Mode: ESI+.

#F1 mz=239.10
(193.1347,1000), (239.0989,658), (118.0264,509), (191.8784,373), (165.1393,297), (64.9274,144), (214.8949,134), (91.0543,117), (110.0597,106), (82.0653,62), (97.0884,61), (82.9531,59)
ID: Fragments with one fitting formula: 110.0597 C6H8NO+, 82.0653 C5H8N+. Eluted at 6.5 min.

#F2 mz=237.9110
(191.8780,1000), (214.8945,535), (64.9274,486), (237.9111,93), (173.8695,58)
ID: Likely inorganic or metal-containing ion. Estimated probability 0.80. Eluted at 6.5 min.

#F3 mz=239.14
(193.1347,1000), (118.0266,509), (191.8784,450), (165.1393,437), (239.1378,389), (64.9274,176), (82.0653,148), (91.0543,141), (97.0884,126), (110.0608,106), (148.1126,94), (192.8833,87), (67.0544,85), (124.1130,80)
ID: Fragments with one fitting formula: 148.1126 C10H14N+, 91.0543 C7H7+, 82.0653 C5H8N+, 67.0544 C5H7+. Eluted at 6.5 min.

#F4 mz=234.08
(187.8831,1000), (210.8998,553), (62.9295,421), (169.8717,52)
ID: Likely inorganic or metal-containing ion. Estimated probability 0.80. Eluted at 6.5 min.

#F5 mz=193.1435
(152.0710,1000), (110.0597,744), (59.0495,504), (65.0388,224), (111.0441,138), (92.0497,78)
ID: Fragments with one fitting formula: 92.0497 C6H6N+, 59.0495 C3H7O+. Eluted at 6.5 min.

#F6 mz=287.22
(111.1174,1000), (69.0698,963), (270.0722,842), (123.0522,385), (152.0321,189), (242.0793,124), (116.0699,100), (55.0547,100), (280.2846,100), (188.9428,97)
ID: Fragments with one fitting formula: 69.0698 C5H9+, 55.0547 C4H7+. Eluted at 6.6 min.

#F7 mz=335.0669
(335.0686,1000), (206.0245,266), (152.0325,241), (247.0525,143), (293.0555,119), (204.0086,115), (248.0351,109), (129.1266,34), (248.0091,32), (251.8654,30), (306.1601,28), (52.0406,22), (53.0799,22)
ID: No annotation. Eluted at 6.6 min.

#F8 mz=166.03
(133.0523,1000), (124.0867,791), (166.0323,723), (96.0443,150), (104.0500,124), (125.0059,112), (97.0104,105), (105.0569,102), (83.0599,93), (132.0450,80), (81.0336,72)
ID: Fragments with one fitting formula: 104.0500 C7H6N+. Eluted at 6.6 min.

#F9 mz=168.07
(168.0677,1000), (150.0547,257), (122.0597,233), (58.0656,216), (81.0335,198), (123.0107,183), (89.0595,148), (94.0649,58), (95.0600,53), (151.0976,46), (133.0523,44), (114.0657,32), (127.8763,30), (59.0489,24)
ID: Fragments with one fitting formula: 95.0600 C5H7N2+, 94.0649 C6H8N+, 89.0595 C4H9O2+, 59.0489 C3H7O+, 58.0656 C3H8N+. Eluted at 6.6 min.

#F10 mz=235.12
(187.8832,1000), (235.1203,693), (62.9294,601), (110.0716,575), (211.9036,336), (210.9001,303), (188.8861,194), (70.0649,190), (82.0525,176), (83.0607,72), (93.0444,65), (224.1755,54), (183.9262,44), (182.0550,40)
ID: Fragments with one fitting formula: 110.0716 C5H8N3+, 93.0444 C5H5N2+, 83.0607 C4H7N2+, 70.0649 C4H8N+. Eluted at 6.6 min.

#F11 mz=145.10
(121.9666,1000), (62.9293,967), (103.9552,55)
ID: Likely inorganic or metal-containing ion. A better scan would help confirm this. Estimated probability 0.77. Eluted at 6.6 min.

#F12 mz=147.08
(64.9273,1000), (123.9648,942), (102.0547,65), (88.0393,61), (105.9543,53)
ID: Likely inorganic or metal-containing ion. Estimated probability 0.80. Eluted at 6.6 min.

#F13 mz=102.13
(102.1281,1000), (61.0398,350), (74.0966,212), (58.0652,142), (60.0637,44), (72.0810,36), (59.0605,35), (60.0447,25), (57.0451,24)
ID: No confident match or formula. Eluted at 6.6 min.

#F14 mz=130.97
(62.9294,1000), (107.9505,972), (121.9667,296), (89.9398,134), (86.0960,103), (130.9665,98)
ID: Likely inorganic or metal-containing ion. Estimated probability 0.80. Eluted at 6.7 min.

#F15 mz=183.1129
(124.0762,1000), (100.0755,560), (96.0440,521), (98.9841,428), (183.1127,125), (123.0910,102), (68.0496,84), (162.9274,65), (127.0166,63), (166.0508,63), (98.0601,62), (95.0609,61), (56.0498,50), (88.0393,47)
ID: Fragments with one fitting formula: 124.0762 C7H10NO+, 100.0755 C5H10NO+, 98.0601 C5H8NO+, 96.0440 C5H6NO+, 95.0609 C5H7N2+, 68.0496 C4H6N+. Eluted at 6.7 min.

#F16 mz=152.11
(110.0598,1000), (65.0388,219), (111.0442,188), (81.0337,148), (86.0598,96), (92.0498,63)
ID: No annotation. Eluted at 6.7 min.

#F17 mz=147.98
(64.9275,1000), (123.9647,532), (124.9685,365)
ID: Likely inorganic or metal-containing ion. Estimated probability 0.80. Eluted at 6.7 min.

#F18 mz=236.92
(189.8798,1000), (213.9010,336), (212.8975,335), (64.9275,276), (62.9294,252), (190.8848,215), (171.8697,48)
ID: Likely inorganic or metal-containing ion. Estimated probability 0.80. Eluted at 6.7 min.

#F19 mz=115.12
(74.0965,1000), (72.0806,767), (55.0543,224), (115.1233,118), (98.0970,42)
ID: Not annotated. Eluted at 6.7 min.

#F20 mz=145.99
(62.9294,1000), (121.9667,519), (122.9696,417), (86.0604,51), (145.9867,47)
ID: Likely inorganic or metal-containing ion. Estimated probability 0.80. Eluted at 6.8 min.

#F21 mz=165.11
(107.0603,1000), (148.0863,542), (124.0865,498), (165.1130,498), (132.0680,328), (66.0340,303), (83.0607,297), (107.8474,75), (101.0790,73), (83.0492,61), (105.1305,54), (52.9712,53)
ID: Fragments with one fitting formula: 83.0607 C4H7N2+. Eluted at 6.8 min.

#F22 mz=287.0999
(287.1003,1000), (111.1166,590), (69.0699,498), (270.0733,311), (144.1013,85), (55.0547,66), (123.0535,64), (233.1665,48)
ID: Fragments with one fitting formula: 69.0699 C5H9+, 55.0547 C4H7+. Eluted at 6.8 min.

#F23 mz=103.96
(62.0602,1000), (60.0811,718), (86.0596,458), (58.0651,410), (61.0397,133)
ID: Unassigned. Eluted at 6.8 min.

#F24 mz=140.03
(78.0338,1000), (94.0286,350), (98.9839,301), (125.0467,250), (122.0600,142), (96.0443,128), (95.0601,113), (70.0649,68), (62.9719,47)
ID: Not annotated. Eluted at 6.8 min.

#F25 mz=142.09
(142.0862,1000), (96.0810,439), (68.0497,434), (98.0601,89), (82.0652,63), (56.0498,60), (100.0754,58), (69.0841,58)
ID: No annotation. Eluted at 6.8 min.

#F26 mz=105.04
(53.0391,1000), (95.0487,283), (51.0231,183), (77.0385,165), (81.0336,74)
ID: No confident match or formula. Eluted at 6.8 min.

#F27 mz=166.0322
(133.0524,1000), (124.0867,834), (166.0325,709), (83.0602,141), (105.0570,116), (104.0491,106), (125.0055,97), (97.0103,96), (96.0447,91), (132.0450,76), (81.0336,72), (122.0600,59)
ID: Fragments with one fitting formula: 104.0491 C7H6N+, 81.0336 C5H5O+. Eluted at 6.9 min.

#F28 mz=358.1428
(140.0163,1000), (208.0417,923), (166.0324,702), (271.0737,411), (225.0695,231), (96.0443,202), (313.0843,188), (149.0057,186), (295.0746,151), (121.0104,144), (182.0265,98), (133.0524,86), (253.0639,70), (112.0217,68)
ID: Fragments with one fitting formula: 96.0443 C5H6NO+. Eluted at 6.9 min.

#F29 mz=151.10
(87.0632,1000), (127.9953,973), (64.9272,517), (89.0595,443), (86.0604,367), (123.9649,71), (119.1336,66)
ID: Fragments with one fitting formula: 86.0604 C4H8NO+. Eluted at 6.9 min.

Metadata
Sample origin: Homo sapiens
Instrument: Q Exactive
Preparation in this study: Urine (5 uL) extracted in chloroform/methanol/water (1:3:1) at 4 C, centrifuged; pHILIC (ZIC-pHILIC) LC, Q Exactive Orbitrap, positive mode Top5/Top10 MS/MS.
This injection: extract: chloroform/methanol/water (1:3:1); material: urine; method: pHILIC, Q Exactive, positive mode MS/MS; clinical group: resistant hypertension patients; smoking: NonSmoker
Project: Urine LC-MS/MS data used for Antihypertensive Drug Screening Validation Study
